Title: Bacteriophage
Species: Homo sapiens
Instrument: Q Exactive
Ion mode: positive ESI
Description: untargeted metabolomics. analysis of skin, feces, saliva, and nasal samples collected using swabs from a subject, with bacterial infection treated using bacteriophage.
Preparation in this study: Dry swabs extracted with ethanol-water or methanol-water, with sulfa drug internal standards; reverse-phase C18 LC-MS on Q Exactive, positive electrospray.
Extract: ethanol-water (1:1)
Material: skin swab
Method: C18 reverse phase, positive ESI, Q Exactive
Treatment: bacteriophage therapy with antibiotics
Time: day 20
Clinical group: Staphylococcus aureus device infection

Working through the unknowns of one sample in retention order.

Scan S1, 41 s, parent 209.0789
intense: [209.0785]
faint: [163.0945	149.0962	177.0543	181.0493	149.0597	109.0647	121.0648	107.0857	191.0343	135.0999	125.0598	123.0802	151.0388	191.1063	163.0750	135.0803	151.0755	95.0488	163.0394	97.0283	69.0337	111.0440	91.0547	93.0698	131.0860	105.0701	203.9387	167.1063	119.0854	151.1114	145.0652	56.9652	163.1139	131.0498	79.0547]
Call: Best ion formula, uncertain: C9H14NaO4+. A better scan would help confirm this.

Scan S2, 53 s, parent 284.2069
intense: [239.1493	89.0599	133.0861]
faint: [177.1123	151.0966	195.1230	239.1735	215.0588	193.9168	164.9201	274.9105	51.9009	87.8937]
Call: Tentatively 3,6,9,12,15-Pentaoxaheptadecan-1-ol, CCOCCOCCOCCOCCOCCO (C12H26O6, [M+NH4]+). Class: Organooxygen compounds. Estimated probability 0.54.
Chance of each structure for C12H26O6 [M+NH4]+: 3,6,9,12,15-Pentaoxaheptadecan-1-ol, CCOCCOCCOCCOCCOCCO, p=0.54; none of these, p=0.46
Peak formulas, by exact mass: m/z 239.1493 C10H23O6+ (loss of C2H7N); m/z 195.1230 C8H19O5+ (loss of C4H11NO); m/z 151.0966 C6H15O4+; m/z 133.0861 C6H13O3+; m/z 89.0599 C4H9O2+

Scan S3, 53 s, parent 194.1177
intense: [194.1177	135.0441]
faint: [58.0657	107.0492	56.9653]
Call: Ion C11H16NO2+, likely [M]+ of C11H16NO2; structure open. Estimated probability 0.88.
Chance of each structure for C11H16NO2 [M]+: (4-carboxyphenyl)methyl-trimethylazanium, C[N+](C)(C)Cc1ccc(C(=O)O)cc1, p=0.52; (3-carboxyphenyl)methyl-trimethylazanium, C[N+](C)(C)Cc1cccc(C(=O)O)c1, p=0.06; none of these, p=0.42
Peak formulas, by exact mass: m/z 194.1177 C11H16NO2+ precursor; m/z 135.0441 C8H7O2+ (loss of C3H9N); m/z 107.0492 C7H7O+ (loss of C4H9NO); m/z 58.0657 C3H8N+
